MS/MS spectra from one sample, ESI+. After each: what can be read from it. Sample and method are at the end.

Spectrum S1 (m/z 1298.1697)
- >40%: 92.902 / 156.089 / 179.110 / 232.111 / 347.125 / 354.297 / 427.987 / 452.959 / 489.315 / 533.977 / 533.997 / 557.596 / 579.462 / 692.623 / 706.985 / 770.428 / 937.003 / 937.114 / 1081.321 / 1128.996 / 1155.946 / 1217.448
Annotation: Tentative composition C90H153O4+. This ion alone may not settle the call. tR 29.5 min.

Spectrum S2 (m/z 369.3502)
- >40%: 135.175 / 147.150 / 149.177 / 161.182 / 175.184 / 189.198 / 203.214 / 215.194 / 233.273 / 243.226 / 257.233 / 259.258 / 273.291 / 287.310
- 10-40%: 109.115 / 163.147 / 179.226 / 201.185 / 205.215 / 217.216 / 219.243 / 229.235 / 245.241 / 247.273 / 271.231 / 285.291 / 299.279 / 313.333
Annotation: Composition C27H45+; not identified further. This scan alone may not settle the call. Much of the strong signal is not assigned to this ion. tR 29.3 min.

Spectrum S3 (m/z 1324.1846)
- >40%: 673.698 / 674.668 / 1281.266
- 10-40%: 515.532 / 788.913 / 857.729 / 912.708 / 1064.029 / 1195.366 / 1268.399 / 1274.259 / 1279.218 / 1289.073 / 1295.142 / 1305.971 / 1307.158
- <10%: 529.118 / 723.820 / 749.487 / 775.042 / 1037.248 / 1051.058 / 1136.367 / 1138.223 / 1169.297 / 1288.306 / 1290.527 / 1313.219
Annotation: Composition C90H156NaO4+; not identified further. This ion alone may not settle the call. Much of the strong signal is not assigned to this ion. tR 29.3 min.

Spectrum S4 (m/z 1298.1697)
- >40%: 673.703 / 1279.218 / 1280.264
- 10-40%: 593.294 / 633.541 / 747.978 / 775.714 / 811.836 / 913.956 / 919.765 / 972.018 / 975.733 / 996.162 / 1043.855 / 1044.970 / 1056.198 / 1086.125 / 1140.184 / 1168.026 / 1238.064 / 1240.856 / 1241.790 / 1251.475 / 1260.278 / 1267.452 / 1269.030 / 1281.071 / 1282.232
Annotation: Tentative composition C90H153O4+. This ion alone may not settle the call. tR 29.5 min.

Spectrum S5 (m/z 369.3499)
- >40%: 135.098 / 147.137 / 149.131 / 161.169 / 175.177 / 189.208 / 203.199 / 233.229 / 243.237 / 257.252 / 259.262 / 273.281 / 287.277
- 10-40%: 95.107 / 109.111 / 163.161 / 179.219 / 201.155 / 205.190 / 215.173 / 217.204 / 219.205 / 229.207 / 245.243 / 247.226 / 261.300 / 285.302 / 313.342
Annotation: Tentative composition C27H45+. This scan alone may not settle the call. Much of the strong signal is not assigned to this ion. tR 29.4 min.

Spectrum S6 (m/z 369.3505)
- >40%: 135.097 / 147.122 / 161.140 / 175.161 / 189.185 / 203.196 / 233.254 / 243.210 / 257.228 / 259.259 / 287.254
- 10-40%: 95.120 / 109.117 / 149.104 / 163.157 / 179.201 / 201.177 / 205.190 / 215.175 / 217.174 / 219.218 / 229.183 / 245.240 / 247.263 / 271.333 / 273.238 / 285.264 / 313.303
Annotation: Tentative composition C27H45+. Much of the strong signal is not assigned to this ion. tR 29.1 min.

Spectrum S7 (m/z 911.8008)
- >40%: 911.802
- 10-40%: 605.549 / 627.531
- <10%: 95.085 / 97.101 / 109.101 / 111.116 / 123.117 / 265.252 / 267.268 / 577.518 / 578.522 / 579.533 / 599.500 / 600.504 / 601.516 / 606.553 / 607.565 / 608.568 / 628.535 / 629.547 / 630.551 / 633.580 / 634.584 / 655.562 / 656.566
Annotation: C57H108NaO6+; most likely C57H108O6 as [M+Na]+. No structure assigned. Class: Glycerolipids. (p = 0.87). tR 29.6 min.
Peaks: 911.802 C57H108NaO6+ (precursor); 655.562 C41H76NaO4+; 627.531 C39H72NaO4+; 599.500 C37H68NaO4+; 577.518 C37H69O4+; 267.268 C18H35O+; 265.252 C18H33O+; 109.101 C8H13+; 97.101 C7H13+; 95.085 C7H11+

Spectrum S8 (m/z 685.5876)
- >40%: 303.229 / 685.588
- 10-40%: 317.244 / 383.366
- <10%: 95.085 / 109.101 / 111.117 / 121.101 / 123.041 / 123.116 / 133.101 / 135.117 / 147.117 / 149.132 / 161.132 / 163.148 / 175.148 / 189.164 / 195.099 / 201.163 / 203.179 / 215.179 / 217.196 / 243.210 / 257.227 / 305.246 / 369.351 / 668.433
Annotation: [M+Na]+ of C46H78O2; a weak lead is SE 28:1/18:2, CCCCCC=CCC=CCCCCCCCC(=O)OC1CCC2(C)C(=CCC3C2CCC2(C)C(C(C)CCC(C)C(C)C)CCC32)C1 or something close to it. Class: Steroids and steroid derivatives. (p = 0.52). tR 29.0 min.
Structure candidates for C46H78O2 [M+Na]+, most likely first: 0.52 SE 28:1/18:2, CCCCCC=CCC=CCCCCCCCC(=O)OC1CCC2(C)C(=CCC3C2CCC2(C)C(C(C)CCC(C)C(C)C)CCC32)C1; 0.08 CCCCCC=CCC=CCCCCCCCC(=O)OC1CCC2(C)C(=CCC3(C)C2CCC2(C)C(C(C)CCCC(C)C)CCC23)C1; 0.06 CCCCCC=CCC=CCCCCCCCC(=O)OC1CCC2(C)C(=CCC3C2CCC2(C)C(C(C)CCCCC(C)C)CCC32)C1; 0.34 not listed
Peaks: 685.588 C46H78NaO2+ (precursor); 383.366 C28H47+; 369.351 C27H45+; 317.244 C19H34NaO2+; 303.229 C18H32NaO2+; 175.148 C13H19+; 161.132 C12H17+; 149.132 C11H17+; 147.117 C11H15+; 135.117 C10H15+

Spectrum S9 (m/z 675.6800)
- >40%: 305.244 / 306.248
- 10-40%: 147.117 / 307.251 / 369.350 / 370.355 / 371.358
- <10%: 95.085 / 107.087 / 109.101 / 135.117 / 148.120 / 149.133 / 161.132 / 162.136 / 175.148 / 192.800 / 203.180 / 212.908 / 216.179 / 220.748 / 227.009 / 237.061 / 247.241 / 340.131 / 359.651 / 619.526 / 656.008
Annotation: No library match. Formula: undetermined. Low-mass fragments fit 161.132 C12H17+, 149.133 C11H17+, 147.117 C11H15+, 135.117 C10H15+, 109.101 C8H13+, 95.085 C7H11+. tR 29.3 min.

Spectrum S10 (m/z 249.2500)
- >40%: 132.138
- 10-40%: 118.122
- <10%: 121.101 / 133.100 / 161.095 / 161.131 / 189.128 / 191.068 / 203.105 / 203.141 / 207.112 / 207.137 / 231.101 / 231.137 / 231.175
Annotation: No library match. Formula: undetermined. tR 29.1 min.

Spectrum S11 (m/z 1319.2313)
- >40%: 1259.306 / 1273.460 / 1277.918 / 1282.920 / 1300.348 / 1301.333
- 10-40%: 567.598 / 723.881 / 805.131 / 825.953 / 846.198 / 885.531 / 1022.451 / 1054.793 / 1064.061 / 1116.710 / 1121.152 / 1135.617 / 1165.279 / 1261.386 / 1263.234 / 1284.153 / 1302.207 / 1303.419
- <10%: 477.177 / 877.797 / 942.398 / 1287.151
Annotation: Tentative composition C90H160NO4+. This ion alone may not settle the call. tR 29.4 min.

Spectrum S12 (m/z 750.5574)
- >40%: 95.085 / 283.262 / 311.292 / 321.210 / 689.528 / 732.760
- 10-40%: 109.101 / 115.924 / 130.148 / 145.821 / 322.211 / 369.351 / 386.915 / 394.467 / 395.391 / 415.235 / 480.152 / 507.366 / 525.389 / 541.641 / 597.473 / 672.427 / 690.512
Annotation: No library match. Formula: undetermined. Low-mass fragments fit 109.101 C8H13+, 95.085 C7H11+. tR 29.3 min.

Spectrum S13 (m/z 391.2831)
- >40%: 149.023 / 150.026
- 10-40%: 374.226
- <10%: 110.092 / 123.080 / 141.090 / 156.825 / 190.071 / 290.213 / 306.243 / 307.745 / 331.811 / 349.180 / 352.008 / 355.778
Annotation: C24H39O4+; most likely C24H38O4 as [M+H]+. No structure assigned. Class: Benzene and substituted derivatives. (p = 0.76). tR 29.2 min.
Structure candidates for C24H38O4 [M+H]+, most likely first: 0.06 Dioctyl Phthalate, CCCCCCCCOC(=O)c1ccccc1C(=O)OCCCCCCCC; 0.05 Diisooctyl phthalate, CC(C)CCCCCOC(=O)c1ccccc1C(=O)OCCCCCC(C)C; 0.05 Di-n-2-propylpentylphthalate, CCCC(CCC)COC(=O)c1ccccc1C(=O)OCC(CCC)CCC; 0.84 not listed
Peaks: 149.023 C8H5O3+; 141.090 C8H13O2+; 123.080 C8H11O+

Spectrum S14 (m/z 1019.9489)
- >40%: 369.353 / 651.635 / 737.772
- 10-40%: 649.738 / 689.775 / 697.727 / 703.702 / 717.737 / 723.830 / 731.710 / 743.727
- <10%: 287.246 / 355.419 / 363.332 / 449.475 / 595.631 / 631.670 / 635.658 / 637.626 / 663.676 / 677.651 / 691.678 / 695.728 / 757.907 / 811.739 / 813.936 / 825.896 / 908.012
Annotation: Tentative composition C72H123O2+. This scan alone may not settle the call. tR 29.4 min.

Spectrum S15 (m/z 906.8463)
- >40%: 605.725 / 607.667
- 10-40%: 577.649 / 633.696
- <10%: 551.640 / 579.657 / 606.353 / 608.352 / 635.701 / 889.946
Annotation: Tentative composition C57H112NO6+. tR 29.6 min.

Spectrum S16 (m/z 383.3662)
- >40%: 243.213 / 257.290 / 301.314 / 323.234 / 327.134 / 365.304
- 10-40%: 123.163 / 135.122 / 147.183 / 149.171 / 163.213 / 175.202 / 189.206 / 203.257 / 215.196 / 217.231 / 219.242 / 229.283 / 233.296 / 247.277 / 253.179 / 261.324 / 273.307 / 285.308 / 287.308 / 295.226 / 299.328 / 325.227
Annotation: Composition C28H47+; not identified further. This scan alone may not settle the call. Much of the strong signal is not assigned to this ion. tR 29.0 min.

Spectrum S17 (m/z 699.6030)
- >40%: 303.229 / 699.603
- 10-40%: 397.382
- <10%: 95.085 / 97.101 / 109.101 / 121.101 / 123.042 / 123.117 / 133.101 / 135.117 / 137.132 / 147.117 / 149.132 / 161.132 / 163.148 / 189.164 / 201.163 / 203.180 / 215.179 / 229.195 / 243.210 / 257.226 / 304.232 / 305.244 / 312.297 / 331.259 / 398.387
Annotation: [M+Na]+ of C47H80O2; probably SE 29:1/18:2, CCCCCC=CCC=CCCCCCCCC(=O)OC1CCC2(C)C(=CCC3C2CCC2(C)C(C(C)CCC(CC)C(C)C)CCC32)C1 or a near isomer. (p = 0.78). tR 29.2 min.
Structure candidates for C47H80O2 [M+Na]+, most likely first: 0.78 SE 29:1/18:2, CCCCCC=CCC=CCCCCCCCC(=O)OC1CCC2(C)C(=CCC3C2CCC2(C)C(C(C)CCC(CC)C(C)C)CCC32)C1; 0.22 not listed
Peaks: 699.603 C47H80NaO2+ (precursor); 397.382 C29H49+; 303.229 C18H32NaO2+; 161.132 C12H17+; 147.117 C11H15+

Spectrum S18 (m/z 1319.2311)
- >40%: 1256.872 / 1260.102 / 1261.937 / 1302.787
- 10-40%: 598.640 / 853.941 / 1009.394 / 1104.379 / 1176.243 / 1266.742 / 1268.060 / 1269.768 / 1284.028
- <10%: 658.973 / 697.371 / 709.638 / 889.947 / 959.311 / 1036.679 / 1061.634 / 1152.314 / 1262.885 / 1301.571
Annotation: Tentative composition C90H160NO4+. This ion alone may not settle the call. Much of the strong signal is not assigned to this ion. tR 29.4 min.

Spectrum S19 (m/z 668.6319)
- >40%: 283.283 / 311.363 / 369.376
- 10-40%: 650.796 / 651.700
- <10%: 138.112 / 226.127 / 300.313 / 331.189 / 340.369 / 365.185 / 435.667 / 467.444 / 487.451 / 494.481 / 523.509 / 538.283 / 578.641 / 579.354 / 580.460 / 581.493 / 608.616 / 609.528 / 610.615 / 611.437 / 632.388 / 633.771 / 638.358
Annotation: Composition C45H82NO2+; not identified further. This scan alone may not settle the call. Much of the strong signal is not assigned to this ion. tR 29.3 min.

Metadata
Source: Homo sapiens
Mass spectrometer: LTQ Velos ETD
This injection: material: blood plasma; clinical group: reference population, no known metabolic disease; method: LC-MS/MS lipidomics positive mode
Title: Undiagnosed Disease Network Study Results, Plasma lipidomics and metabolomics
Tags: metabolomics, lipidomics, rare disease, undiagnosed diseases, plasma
